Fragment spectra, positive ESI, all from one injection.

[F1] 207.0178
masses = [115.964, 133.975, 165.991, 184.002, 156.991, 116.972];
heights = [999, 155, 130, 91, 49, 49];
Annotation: Reads as inorganic or metal-containing ion. tR 605 s.

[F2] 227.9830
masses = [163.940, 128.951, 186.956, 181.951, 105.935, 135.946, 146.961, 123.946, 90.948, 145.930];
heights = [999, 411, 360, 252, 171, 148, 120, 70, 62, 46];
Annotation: Reads as inorganic or metal-containing ion. tR 638 s.

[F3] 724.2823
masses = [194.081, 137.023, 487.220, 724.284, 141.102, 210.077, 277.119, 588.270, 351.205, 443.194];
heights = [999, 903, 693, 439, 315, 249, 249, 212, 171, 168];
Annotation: Ion formula probably C35H42N5O12+. tR 405 s.
Peak formulas, by exact mass: 137.023: C7H5O3+ | 141.102: C7H13N2O+ | 194.081: C10H12NO3+ | 277.119: C14H17N2O4+ | 588.270: C33H38N3O7+ | 724.284: C35H42N5O12+ (precursor)

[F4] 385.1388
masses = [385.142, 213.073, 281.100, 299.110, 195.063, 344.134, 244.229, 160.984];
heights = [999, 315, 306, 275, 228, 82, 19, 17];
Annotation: Ranked ion formulas (unconfirmed): C16H27NaO7P+ (84% of fragment height). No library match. tR 372 s.

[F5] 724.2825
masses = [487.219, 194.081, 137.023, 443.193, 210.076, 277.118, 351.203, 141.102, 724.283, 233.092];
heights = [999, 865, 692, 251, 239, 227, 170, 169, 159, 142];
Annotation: Ion formula probably C35H42N5O12+. tR 421 s.
Peak formulas, by exact mass: 137.023: C7H5O3+ | 141.102: C7H13N2O+ | 194.081: C10H12NO3+ | 210.076: C10H12NO4+ | 233.092: C12H13N2O3+ | 277.118: C14H17N2O4+ | 724.283: C35H42N5O12+ (precursor)

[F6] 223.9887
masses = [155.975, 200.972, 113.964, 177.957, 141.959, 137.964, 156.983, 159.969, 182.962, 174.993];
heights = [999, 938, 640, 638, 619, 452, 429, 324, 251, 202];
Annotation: Reads as inorganic or metal-containing ion. tR 621 s.

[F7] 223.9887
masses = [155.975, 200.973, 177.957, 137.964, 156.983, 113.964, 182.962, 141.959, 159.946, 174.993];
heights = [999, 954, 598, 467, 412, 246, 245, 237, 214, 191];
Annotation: Reads as inorganic or metal-containing ion. tR 606 s.

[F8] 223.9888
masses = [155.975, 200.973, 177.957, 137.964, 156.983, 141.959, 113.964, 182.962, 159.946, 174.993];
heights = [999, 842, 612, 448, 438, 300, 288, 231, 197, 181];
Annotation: Reads as inorganic or metal-containing ion. tR 601 s.

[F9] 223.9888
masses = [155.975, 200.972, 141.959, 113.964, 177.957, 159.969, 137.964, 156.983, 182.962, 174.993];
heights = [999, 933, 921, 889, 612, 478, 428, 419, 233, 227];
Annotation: Reads as inorganic or metal-containing ion. tR 631 s.

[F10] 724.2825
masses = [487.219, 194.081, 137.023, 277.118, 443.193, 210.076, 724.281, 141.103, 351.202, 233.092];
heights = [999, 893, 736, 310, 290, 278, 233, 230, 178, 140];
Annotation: Ion formula probably C35H42N5O12+. tR 438 s.
Peak formulas, by exact mass: 137.023: C7H5O3+ | 141.103: C7H13N2O+ | 194.081: C10H12NO3+ | 210.076: C10H12NO4+ | 233.092: C12H13N2O3+ | 277.118: C14H17N2O4+ | 724.281: C35H42N5O12+ (precursor)

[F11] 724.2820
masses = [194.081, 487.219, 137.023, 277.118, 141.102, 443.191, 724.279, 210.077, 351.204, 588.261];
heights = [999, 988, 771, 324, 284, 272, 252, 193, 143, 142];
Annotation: Ion formula probably C35H42N5O12+. tR 442 s.
Peak formulas, by exact mass: 137.023: C7H5O3+ | 141.102: C7H13N2O+ | 194.081: C10H12NO3+ | 277.118: C14H17N2O4+ | 351.204: C17H27N4O4+ | 724.279: C35H42N5O12+ (precursor)

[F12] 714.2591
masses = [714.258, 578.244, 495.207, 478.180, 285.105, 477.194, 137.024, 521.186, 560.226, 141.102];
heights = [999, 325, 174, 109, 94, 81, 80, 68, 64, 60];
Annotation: Fragments with one fitting formula: 141.102 C7H13N2O+. No formula scored well. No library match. tR 432 s.

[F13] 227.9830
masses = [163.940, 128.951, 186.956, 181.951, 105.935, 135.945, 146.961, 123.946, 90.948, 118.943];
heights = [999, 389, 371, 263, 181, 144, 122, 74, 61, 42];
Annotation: Reads as inorganic or metal-containing ion. tR 648 s.

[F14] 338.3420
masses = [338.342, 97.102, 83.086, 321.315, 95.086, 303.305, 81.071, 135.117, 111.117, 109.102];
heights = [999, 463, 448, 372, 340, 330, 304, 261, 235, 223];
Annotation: Ion C22H44NO+, likely [M+H]+ of C22H43NO; structure open. tR 486 s.
Peak formulas, by exact mass: 81.071: C6H9+ | 83.086: C6H11+ | 95.086: C7H11+ | 97.102: C7H13+ | 109.102: C8H13+ | 111.117: C8H15+ | 135.117: C10H15+ | 303.305: C22H39+ (loss of H2O + NH3) | 321.315: C22H41O+ (loss of NH3) | 338.342: C22H44NO+ (precursor)

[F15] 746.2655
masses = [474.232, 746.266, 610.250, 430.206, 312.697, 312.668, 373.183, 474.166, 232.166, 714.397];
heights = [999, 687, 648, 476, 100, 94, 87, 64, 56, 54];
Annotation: Ranked ion formulas (unconfirmed): C36H44NO16+ (68% of fragment height). If C36H44NO16+: main product ions: 610.250 C29H40NO13+, 474.232 C22H36NO10+, 430.206 C20H32NO9+. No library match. tR 408 s.

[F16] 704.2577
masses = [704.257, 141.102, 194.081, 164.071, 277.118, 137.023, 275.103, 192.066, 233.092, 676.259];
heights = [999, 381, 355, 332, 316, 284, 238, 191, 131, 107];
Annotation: Fragments with one fitting formula: 141.102 C7H13N2O+. No formula scored well. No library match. tR 448 s.

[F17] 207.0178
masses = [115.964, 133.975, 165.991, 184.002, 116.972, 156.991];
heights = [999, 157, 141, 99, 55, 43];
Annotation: Reads as inorganic or metal-containing ion. tR 615 s.

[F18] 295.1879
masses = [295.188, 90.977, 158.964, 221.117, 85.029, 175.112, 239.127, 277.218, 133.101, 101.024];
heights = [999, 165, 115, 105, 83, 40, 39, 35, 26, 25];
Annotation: Ion formula probably C15H28NaO4+. Another ion of the same compound would help confirm this. tR 463 s.

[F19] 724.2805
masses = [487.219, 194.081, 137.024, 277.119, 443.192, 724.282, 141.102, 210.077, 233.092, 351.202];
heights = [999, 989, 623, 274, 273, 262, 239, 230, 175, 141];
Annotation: Ion formula probably C35H42N5O12+. tR 437 s.
Peak formulas, by exact mass: 137.024: C7H5O3+ | 141.102: C7H13N2O+ | 194.081: C10H12NO3+ | 233.092: C12H13N2O3+ | 277.119: C14H17N2O4+ | 724.282: C35H42N5O12+ (precursor)

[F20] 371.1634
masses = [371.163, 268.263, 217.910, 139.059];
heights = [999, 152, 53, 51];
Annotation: Reads as siloxane background ion. A better scan would help confirm this. tR 474 s.

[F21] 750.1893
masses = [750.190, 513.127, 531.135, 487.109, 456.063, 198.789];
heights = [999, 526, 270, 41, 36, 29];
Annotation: Ranked ion formulas (unconfirmed): C33H36NO19+ (91% of fragment height). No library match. tR 421 s.

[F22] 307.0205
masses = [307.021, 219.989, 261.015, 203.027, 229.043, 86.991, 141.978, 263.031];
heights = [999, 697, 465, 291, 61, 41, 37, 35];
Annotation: Tentatively O=C(O)C1CSC(c2csc(-c3ccccc3O)n2)=N1 (C13H10N2O3S2, [M+H]+). Class: Carboxylic acids and derivatives. tR 427 s.
Possible structures for C13H10N2O3S2 [M+H]+ (probability): O=C(O)C1CSC(c2csc(-c3ccccc3O)n2)=N1: 0.55 | C=COc1ccc2nc(C3=NC(C(=O)O)CS3)sc2c1: 0.06 | O=C(O)C1CSC(C=Cc2nc3ccc(O)cc3s2)=N1: 0.03 | none of these: 0.36
Peak formulas, by exact mass: 86.991: C3H3OS+ | 141.978: C5H4NS2+ | 203.027: C10H7N2OS+ | 219.989: C10H6NOS2+ (loss of C3H5NO2) | 229.043: C12H9N2OS+ (loss of CH2O2S) | 261.015: C12H9N2OS2+ (loss of CH2O2) | 263.031: C12H11N2OS2+ (loss of CO2) | 307.021: C13H11N2O3S2+ (precursor)

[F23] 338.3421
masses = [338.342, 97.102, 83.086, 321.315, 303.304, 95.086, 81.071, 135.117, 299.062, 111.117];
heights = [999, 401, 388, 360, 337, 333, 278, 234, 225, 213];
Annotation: Ion C22H44NO+, likely [M+H]+ of C22H43NO; structure open. tR 481 s.
Peak formulas, by exact mass: 81.071: C6H9+ | 83.086: C6H11+ | 95.086: C7H11+ | 97.102: C7H13+ | 111.117: C8H15+ | 135.117: C10H15+ | 303.304: C22H39+ (loss of H2O + NH3) | 321.315: C22H41O+ (loss of NH3) | 338.342: C22H44NO+ (precursor)

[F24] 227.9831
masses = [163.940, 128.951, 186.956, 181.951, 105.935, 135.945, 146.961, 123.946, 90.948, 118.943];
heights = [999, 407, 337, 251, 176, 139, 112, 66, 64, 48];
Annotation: Reads as inorganic or metal-containing ion. tR 654 s.

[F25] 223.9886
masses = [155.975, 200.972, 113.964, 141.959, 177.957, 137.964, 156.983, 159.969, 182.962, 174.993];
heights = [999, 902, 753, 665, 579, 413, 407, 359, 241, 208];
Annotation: Reads as inorganic or metal-containing ion. tR 626 s.

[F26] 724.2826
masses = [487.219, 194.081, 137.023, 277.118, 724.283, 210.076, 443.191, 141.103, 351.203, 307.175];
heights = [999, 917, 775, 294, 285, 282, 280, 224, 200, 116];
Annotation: Ion formula probably C35H42N5O12+. tR 432 s.
Peak formulas, by exact mass: 137.023: C7H5O3+ | 141.103: C7H13N2O+ | 194.081: C10H12NO3+ | 210.076: C10H12NO4+ | 277.118: C14H17N2O4+ | 307.175: C14H27O7+ | 724.283: C35H42N5O12+ (precursor)

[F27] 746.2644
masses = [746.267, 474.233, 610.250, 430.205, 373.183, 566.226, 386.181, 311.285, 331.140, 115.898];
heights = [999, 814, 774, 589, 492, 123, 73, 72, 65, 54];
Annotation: Ranked ion formulas (unconfirmed): C36H44NO16+ (89% of fragment height). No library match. tR 419 s.

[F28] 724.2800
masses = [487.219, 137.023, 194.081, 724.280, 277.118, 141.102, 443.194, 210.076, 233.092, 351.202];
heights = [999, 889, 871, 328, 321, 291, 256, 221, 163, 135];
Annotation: Ion formula probably C35H42N5O12+. tR 440 s.
Peak formulas, by exact mass: 137.023: C7H5O3+ | 141.102: C7H13N2O+ | 194.081: C10H12NO3+ | 210.076: C10H12NO4+ | 233.092: C12H13N2O3+ | 277.118: C14H17N2O4+ | 724.280: C35H42N5O12+ (precursor)

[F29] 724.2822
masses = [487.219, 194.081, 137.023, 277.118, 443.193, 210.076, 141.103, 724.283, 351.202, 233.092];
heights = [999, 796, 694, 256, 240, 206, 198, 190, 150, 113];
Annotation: Ion formula probably C35H42N5O12+. tR 427 s.
Peak formulas, by exact mass: 137.023: C7H5O3+ | 141.103: C7H13N2O+ | 194.081: C10H12NO3+ | 210.076: C10H12NO4+ | 233.092: C12H13N2O3+ | 277.118: C14H17N2O4+ | 724.283: C35H42N5O12+ (precursor)

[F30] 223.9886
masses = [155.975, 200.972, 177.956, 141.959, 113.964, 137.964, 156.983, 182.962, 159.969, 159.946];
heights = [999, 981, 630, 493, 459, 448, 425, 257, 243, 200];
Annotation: Reads as inorganic or metal-containing ion. tR 616 s.

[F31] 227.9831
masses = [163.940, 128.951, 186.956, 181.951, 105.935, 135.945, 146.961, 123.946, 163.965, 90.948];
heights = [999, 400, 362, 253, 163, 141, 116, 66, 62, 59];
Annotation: Reads as inorganic or metal-containing ion. tR 633 s.

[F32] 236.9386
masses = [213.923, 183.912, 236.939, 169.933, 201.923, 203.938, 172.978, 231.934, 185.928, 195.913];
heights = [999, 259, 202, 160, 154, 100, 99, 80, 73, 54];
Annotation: Reads as inorganic or metal-containing ion. tR 342 s.

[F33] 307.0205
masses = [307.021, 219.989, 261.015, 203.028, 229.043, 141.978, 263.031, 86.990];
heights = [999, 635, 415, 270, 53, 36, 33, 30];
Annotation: Tentatively O=C(O)C1CSC(c2csc(-c3ccccc3O)n2)=N1 (C13H10N2O3S2, [M+H]+). tR 437 s.
Possible structures for C13H10N2O3S2 [M+H]+ (probability): O=C(O)C1CSC(c2csc(-c3ccccc3O)n2)=N1: 0.55 | C=COc1ccc2nc(C3=NC(C(=O)O)CS3)sc2c1: 0.06 | O=C(O)C1CSC(C=Cc2nc3ccc(O)cc3s2)=N1: 0.03 | none of these: 0.36
Peak formulas, by exact mass: 86.990: C3H3OS+ | 141.978: C5H4NS2+ | 203.028: C10H7N2OS+ | 219.989: C10H6NOS2+ (loss of C3H5NO2) | 229.043: C12H9N2OS+ (loss of CH2O2S) | 261.015: C12H9N2OS2+ (loss of CH2O2) | 263.031: C12H11N2OS2+ (loss of CO2) | 307.021: C13H11N2O3S2+ (precursor)

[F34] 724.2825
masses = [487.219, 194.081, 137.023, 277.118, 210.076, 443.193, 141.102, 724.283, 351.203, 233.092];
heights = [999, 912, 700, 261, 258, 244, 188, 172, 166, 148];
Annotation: Ion formula probably C35H42N5O12+. tR 416 s.
Peak formulas, by exact mass: 137.023: C7H5O3+ | 141.102: C7H13N2O+ | 194.081: C10H12NO3+ | 210.076: C10H12NO4+ | 233.092: C12H13N2O3+ | 277.118: C14H17N2O4+ | 724.283: C35H42N5O12+ (precursor)

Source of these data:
Acquired on: Q Exactive
Run type: standard
Dose: 5 uM iron
Material: siderophore standard mixture
Dataset: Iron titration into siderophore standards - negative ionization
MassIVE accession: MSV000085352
